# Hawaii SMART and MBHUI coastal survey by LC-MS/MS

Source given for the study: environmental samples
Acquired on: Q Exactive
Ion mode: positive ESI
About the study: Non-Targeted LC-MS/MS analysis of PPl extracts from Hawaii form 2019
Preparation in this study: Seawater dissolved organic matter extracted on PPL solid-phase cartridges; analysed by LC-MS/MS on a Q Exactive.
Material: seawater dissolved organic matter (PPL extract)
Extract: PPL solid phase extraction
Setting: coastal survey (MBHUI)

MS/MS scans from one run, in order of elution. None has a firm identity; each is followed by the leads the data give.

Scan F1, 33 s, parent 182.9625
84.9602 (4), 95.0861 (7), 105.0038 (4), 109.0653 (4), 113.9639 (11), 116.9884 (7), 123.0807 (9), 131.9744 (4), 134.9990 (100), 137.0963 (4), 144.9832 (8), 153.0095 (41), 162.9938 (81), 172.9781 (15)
No annotation.

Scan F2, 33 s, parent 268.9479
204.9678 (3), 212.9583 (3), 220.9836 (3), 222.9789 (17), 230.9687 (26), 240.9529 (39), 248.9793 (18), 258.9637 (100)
Likely inorganic or metal-containing ion. Estimated probability 0.80.

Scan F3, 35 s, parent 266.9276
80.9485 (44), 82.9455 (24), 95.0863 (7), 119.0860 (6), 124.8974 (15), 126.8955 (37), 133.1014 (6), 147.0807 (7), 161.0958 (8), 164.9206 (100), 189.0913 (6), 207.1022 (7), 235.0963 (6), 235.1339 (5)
No annotation.
